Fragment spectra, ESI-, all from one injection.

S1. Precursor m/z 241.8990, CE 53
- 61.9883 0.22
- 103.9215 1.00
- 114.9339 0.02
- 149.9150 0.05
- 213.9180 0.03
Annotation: Likely inorganic or metal-containing ion. Estimated probability 0.80. tR 1703 s.

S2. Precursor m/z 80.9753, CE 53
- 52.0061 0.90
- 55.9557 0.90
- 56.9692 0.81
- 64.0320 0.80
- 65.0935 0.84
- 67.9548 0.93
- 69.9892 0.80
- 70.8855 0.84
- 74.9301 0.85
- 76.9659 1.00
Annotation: Likely inorganic or metal-containing ion. Estimated probability 0.65. tR 1739 s.

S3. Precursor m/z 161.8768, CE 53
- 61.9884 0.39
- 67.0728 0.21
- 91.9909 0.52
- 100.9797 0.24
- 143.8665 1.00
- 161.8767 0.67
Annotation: Likely inorganic or metal-containing ion. A better scan would help confirm this. Estimated probability 0.78. tR 1713 s.

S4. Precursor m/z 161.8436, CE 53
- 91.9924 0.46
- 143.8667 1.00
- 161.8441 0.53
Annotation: Likely inorganic or metal-containing ion. A better scan would help confirm this. Estimated probability 0.78. The spectrum may be mixed. tR 1733 s.

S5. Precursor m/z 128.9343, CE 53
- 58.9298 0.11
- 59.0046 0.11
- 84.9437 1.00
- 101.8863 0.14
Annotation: Likely inorganic or metal-containing ion. Estimated probability 0.65. tR 1716 s.

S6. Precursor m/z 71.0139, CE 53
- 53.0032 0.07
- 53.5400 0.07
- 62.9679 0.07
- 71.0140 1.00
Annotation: Ion C3H3O2-, likely [M-H]- of C3H4O2; structure open. tR 1730 s.

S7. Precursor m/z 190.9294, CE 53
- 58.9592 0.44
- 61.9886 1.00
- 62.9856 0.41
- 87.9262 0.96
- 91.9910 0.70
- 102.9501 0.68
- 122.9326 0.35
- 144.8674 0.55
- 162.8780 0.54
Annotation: Likely inorganic or metal-containing ion. Estimated probability 0.80. tR 1707 s.

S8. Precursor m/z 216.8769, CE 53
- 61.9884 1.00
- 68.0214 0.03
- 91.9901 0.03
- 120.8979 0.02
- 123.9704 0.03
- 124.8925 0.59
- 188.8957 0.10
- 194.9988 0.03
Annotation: Likely inorganic or metal-containing ion. Estimated probability 0.80. tR 1726 s.

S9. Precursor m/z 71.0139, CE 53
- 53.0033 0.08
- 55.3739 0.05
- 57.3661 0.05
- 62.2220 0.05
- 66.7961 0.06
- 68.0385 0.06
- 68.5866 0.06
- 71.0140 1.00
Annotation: Ion formula C3H3O2-; adduct and structure open. A better scan would help confirm this. tR 1704 s.

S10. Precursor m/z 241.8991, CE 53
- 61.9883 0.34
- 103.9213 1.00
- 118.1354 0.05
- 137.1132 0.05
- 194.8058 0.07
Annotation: Likely inorganic or metal-containing ion. A better scan would help confirm this. Estimated probability 0.78. tR 1729 s.

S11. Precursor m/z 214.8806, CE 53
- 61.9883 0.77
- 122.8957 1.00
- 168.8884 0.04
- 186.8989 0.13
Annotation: Likely inorganic or metal-containing ion. Estimated probability 0.80. tR 1706 s.

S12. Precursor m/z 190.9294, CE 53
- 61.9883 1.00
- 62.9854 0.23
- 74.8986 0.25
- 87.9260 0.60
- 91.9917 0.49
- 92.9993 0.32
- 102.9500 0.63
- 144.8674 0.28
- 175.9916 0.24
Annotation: Likely inorganic or metal-containing ion. Estimated probability 0.80. tR 1732 s.

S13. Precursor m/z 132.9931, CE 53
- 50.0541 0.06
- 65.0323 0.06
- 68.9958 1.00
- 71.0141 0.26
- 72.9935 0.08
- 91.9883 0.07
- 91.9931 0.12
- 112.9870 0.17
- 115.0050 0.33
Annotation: Low-mass fragments fit 71.0141 C3H3O2-. The spectrum may be mixed. tR 1710 s.

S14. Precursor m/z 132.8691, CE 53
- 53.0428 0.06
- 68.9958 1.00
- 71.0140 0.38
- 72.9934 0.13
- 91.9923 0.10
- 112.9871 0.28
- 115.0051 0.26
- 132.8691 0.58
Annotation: Not annotated. The spectrum may be mixed. tR 1742 s.

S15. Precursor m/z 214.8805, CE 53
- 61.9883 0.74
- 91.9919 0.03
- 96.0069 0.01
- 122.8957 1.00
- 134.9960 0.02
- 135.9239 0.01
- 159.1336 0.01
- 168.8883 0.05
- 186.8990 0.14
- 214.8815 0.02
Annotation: Likely inorganic or metal-containing ion. Estimated probability 0.80. tR 1729 s.

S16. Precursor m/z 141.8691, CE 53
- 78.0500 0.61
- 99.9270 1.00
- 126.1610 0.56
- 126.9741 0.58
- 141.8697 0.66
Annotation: Likely inorganic or metal-containing ion. A better scan would help confirm this. Estimated probability 0.78. tR 1726 s.

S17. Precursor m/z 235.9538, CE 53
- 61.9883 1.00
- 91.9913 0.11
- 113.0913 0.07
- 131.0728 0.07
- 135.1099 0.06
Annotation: Ranked ion formulas (unconfirmed): C5H3ClN3O4S-, score 0.10. tR 1720 s.

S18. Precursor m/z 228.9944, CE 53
- 68.9958 1.00 <CF3->
- 112.9871 0.32
- 182.9897 0.09 <C3HF6O2- (CH2O2 lost)>
Annotation: Tentative composition C4H3F6O4-. Estimated probability 0.84. tR 1710 s.

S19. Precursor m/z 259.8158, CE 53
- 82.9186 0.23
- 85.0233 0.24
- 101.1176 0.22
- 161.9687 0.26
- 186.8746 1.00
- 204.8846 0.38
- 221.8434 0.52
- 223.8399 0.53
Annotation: Likely inorganic or metal-containing ion. Estimated probability 0.80. tR 1736 s.

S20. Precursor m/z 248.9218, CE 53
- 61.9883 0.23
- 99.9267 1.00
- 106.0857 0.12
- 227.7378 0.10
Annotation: Likely inorganic or metal-containing ion. Estimated probability 0.65. tR 1710 s.

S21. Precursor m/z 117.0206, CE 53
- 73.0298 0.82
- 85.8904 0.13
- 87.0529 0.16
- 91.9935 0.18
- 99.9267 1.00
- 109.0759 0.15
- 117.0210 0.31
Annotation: Precursor loses CO2 to 73.0298. Low-mass fragments fit 73.0298 C3H5O2-. tR 1745 s.

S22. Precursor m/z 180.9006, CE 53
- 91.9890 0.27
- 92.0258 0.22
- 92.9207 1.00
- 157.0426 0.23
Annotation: Likely inorganic or metal-containing ion. A better scan would help confirm this. Estimated probability 0.78. tR 1723 s.

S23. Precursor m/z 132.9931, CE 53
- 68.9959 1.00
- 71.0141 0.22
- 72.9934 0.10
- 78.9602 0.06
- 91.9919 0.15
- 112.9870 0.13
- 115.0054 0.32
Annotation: Low-mass fragments fit 71.0141 C3H3O2-. The spectrum may be mixed. tR 1735 s.

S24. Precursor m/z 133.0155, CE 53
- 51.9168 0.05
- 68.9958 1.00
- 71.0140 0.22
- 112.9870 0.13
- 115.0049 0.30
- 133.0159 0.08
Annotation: Tentative composition C5HN4O-. A better scan would help confirm this. Much of the strong signal is not assigned to this ion. The spectrum may be mixed. tR 1713 s.

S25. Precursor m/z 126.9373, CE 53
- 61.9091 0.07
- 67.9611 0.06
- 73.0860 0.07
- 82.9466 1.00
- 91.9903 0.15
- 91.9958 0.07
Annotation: Likely inorganic or metal-containing ion. A better scan would help confirm this. Estimated probability 0.76. tR 1726 s.

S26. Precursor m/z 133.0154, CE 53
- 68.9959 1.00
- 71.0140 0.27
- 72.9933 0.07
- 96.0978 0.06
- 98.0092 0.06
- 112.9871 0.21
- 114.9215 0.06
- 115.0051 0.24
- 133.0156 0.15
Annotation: Tentative composition C5HN4O-. A better scan would help confirm this. Much of the strong signal is not assigned to this ion. The spectrum may be mixed. tR 1739 s.

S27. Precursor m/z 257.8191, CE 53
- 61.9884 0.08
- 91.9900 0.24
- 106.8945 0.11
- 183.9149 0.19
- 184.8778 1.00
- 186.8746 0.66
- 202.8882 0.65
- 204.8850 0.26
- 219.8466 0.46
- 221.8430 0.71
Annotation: Likely inorganic or metal-containing ion. Estimated probability 0.80. tR 1723 s.

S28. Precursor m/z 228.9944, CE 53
- 68.9958 1.00 <CF3->
- 69.9992 0.29
- 112.9871 0.17
- 113.9903 0.18
- 208.1512 0.03
Annotation: Ion formula C4H3F6O4-; adduct and structure open. Likely class: Organooxygen compounds. A better scan would help confirm this. Estimated probability 0.97. tR 1713 s.

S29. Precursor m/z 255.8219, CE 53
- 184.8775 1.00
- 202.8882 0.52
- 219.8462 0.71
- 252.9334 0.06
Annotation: Likely inorganic or metal-containing ion. Estimated probability 0.80. tR 1745 s.

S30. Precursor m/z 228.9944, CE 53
- 51.9249 0.03
- 68.9959 1.00 <CF3->
- 69.9992 0.32
- 88.8988 0.03
- 91.8699 0.04
- 112.9873 0.10
- 113.9904 0.14
- 183.9934 0.06
- 223.9799 0.03
Annotation: Ion formula C4H3F6O4-; adduct and structure open. Likely class: Organooxygen compounds. A better scan would help confirm this. Estimated probability 0.97. tR 1738 s.

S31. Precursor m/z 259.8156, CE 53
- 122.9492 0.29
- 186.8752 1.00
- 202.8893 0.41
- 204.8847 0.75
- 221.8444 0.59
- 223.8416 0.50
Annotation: Likely inorganic or metal-containing ion. Estimated probability 0.80. tR 1710 s.

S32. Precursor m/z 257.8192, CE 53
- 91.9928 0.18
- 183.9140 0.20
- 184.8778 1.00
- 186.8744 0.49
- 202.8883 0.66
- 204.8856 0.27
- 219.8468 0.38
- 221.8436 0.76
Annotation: Likely inorganic or metal-containing ion. Estimated probability 0.80. tR 1748 s.

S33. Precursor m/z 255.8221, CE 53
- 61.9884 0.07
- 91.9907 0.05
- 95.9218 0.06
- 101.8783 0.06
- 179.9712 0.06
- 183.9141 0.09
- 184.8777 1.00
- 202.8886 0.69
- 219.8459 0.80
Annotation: Likely inorganic or metal-containing ion. Estimated probability 0.80. tR 1719 s.

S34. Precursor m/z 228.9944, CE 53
- 68.9958 1.00 <CF3->
- 112.9871 0.30
- 182.9897 0.10 <C3HF6O2- (CH2O2 lost)>
Annotation: Tentative composition C4H3F6O4-. Estimated probability 0.84. tR 1732 s.

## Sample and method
Organism or sample type: Mus musculus
Acquired on: Thermo Q Exactive Orbitrap
Preparation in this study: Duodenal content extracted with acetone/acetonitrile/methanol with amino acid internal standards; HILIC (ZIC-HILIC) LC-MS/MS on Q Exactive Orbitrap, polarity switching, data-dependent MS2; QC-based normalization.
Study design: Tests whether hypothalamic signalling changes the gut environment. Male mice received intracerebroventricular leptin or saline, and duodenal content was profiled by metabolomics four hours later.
Dose: 3 µg per mouse
Treatment: intracerebroventricular leptin
Time: 4 h after injection
Material: duodenum intestinal content
Dataset: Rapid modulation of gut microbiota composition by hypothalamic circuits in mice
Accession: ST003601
